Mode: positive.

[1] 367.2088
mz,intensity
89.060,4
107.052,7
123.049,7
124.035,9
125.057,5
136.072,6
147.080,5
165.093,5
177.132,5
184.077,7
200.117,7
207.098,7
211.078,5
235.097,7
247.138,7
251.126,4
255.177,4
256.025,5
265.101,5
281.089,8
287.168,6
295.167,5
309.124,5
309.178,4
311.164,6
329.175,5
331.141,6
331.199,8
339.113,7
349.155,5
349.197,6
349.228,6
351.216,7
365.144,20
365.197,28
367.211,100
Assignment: Ion formula probably C18H32NaO6+. A better scan would help confirm this. tR 175 s.

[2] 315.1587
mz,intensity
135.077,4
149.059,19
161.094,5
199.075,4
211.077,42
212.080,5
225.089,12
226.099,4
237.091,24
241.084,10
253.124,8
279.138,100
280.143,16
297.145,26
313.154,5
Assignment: Tentatively Oc1ccc2cc1Oc1ccc(cc1)CCC(O)CC(O)CC2 or a related isomer (C19H22O4, [M+H]+). tR 163 s.
Peak assignments: m/z 279.138 C19H19O2+ (2 H2O lost); m/z 253.124 C17H17O2+ (C2H6O2 lost); m/z 241.084 C15H13O3+ (C4H10O lost); m/z 237.091 C16H13O2+ (C3H10O2 lost); m/z 225.089 C15H13O2+ (C4H10O2 lost); m/z 211.077 C14H11O2+ (C5H12O2 lost); m/z 199.075 C13H11O2+ (C6H12O2 lost); m/z 149.059 C9H9O2+ (C10H14O2 lost)
Ranked candidates for C19H22O4 [M+H]+: Oc1ccc2cc1Oc1ccc(cc1)CCC(O)CC(O)CC2, p=0.16; Oc1ccc2cc1Oc1ccc(cc1)CCCCC(O)C(O)C2 (in silico), p=0.04; Oc1ccc2cc1Oc1ccc(cc1)C(O)CCCC(O)CC2, p=0.04; Oc1ccc2cc1Oc1ccc(cc1)C(O)CC(O)CCCC2, p=0.03; other, p=0.73

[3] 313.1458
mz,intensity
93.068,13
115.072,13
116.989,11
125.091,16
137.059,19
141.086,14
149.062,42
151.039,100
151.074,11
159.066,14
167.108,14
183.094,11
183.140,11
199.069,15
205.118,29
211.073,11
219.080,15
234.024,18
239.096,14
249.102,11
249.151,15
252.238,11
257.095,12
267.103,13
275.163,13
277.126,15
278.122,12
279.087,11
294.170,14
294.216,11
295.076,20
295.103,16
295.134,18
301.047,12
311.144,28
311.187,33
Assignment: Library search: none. Formula: undetermined. Precursor loses H2O to 295.134, 2 H2O to 277.126, C2H6O to 267.103. tR 168 s.

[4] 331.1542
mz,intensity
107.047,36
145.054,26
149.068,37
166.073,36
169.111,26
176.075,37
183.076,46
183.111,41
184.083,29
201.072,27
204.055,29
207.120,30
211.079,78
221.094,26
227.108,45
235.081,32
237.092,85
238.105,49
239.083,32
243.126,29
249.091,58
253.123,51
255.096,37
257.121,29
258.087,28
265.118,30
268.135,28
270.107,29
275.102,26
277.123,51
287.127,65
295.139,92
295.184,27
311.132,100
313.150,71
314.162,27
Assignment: Ion C19H23O5+, likely [M+H]+ of C19H22O5; structure open. Some main peaks are unassigned, so the spectrum may be mixed. tR 167 s.

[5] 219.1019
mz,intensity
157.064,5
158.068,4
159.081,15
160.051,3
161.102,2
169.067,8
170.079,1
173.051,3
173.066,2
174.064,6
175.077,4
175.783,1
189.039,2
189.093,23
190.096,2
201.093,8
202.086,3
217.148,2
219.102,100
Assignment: Ion formula probably C13H15O3+. tR 165 s.

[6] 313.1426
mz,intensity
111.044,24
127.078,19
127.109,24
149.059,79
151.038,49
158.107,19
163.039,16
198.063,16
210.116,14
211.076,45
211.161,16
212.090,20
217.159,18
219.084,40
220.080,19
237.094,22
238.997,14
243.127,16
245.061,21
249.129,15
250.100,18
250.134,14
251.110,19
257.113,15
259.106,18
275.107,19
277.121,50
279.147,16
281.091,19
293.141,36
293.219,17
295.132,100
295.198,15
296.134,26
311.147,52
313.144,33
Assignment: Ion C19H21O4+, likely [M+H]+ of C19H20O4; structure open. tR 175 s.

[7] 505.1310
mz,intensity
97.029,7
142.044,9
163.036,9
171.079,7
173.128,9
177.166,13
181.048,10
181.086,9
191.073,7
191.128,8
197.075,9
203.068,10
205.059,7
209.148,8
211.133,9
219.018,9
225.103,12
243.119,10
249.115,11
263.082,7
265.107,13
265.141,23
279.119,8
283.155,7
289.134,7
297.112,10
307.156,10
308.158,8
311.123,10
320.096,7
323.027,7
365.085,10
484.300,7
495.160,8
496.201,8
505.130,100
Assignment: Ion formula probably C22H26NaO12+. A better scan would help confirm this. tR 171 s.

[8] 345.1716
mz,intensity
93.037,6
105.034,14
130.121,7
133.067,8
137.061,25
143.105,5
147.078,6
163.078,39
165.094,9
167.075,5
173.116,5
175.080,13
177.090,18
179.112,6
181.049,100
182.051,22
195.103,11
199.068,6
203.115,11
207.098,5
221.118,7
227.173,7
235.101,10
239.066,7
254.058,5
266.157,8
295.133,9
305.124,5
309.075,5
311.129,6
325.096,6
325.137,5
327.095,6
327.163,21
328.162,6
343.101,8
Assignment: Ion formula C20H25O5+; adduct and structure open. A better scan would help confirm this. tR 175 s.

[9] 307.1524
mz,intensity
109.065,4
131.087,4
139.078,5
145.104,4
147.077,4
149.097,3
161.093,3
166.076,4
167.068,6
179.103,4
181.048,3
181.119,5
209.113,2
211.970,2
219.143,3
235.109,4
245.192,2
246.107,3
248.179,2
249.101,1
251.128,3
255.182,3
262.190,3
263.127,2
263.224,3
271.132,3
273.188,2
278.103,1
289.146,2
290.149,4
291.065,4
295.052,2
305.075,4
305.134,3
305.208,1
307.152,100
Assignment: Ion formula C17H23O5+; adduct and structure open. A better scan would help confirm this. tR 170 s.

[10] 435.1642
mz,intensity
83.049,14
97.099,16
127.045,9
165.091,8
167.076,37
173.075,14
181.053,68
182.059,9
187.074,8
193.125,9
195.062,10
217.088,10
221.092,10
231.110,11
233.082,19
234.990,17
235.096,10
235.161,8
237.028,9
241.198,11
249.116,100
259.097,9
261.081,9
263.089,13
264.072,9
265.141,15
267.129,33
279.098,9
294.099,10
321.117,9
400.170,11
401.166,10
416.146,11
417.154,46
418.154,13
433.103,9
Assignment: Ion formula probably C22H27O9+. A better scan would help confirm this. tR 174 s.

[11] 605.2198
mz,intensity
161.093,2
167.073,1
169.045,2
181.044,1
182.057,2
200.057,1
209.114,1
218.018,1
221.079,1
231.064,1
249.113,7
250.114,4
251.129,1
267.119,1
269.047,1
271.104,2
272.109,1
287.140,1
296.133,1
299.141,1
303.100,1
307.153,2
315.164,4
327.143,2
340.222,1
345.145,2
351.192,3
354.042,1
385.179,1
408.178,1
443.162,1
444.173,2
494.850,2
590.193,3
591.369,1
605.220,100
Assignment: Tentatively Lyoniresinol 9'-glucoside, COc1cc(C2c3c(cc(OC)c(O)c3OC)CC(CO)C2COC2OC(CO)C(O)C(O)C2O)cc(OC)c1O or a related isomer (C28H38O13, [M+Na]+). tR 163 s.
Peak assignments: m/z 605.220 C28H38NaO13+ (precursor); m/z 385.179 C26H25O3+; m/z 351.192 C21H28NaO3+; m/z 345.145 C21H22NaO3+; m/z 315.164 C12H27O9+; m/z 287.140 C19H20NaO+; m/z 269.047 C6H14NaO10+; m/z 267.119 C12H20NaO5+; m/z 251.129 C14H19O4+; m/z 249.113 C14H17O4+; m/z 209.114 C10H18NaO3+; m/z 169.045 C6H10NaO4+; m/z 161.093 C9H14NaO+
Ranked candidates for C28H38O13 [M+Na]+: Lyoniresinol 9'-glucoside, COc1cc(C2c3c(cc(OC)c(O)c3OC)CC(CO)C2COC2OC(CO)C(O)C(O)C2O)cc(OC)c1O, p=0.66; Lyoniresinol 9-glucoside, COc1cc(C2c3c(cc(OC)c(O)c3OC)CC(COC3OC(CO)C(O)C(O)C3O)C2CO)cc(OC)c1O, p=0.14; 5,5'-Dimethoxylariciresinol 4-O-glucoside, COc1cc(CC2COC(c3cc(OC)c(OC4OC(CO)C(O)C(O)C4O)c(OC)c3)C2CO)cc(OC)c1O, p=0.06; COc1cc(C2c3c(cc(OC)c(O)c3OC)CC(OC)C2COC2OC(CO)C(O)C(O)C2O)cc(OC)c1O, p=0.04; other, p=0.10

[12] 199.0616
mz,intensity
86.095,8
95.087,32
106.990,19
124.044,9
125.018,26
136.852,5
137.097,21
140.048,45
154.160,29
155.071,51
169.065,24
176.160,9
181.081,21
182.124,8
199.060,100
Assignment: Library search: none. Formula: undetermined. Precursor loses CO2 to 155.071. Fragments with one fitting formula: 95.087 C7H11+. tR 168 s.

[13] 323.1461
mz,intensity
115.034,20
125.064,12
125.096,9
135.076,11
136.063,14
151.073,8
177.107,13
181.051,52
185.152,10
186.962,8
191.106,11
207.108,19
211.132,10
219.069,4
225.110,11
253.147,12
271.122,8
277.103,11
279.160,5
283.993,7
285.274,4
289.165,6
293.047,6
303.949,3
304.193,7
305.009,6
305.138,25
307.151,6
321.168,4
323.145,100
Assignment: Ion formula probably C15H24NaO6+. The call may need more than this one scan. tR 171 s.

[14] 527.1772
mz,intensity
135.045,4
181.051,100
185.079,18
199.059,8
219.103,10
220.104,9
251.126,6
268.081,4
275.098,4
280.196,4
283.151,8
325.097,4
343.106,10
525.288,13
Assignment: Ion formula probably C24H31O13+. tR 166 s.
Peak assignments: m/z 275.098 C8H19O10+; m/z 251.126 C14H19O4+; m/z 219.103 C13H15O3+; m/z 199.059 C9H11O5+; m/z 185.079 C9H13O4+; m/z 181.051 C9H9O4+; m/z 135.045 C8H7O2+
Ranked candidates for C24H30O13 [M+H]+: COc1cc(C(=O)OCC2OC(Oc3cc(OC)c(OC)c(OC)c3)C(O)C(O)C2O)cc(OC)c1O, p=0.18; other, p=0.82

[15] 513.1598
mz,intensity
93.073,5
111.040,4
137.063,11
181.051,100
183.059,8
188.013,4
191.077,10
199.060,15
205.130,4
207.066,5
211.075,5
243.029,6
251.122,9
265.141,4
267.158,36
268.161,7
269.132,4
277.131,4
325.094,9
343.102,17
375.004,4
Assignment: Ion formula probably C23H29O13+. A better scan would help confirm this. tR 167 s.

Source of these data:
Instrument: maXis
Sample: run type: blank
Dataset: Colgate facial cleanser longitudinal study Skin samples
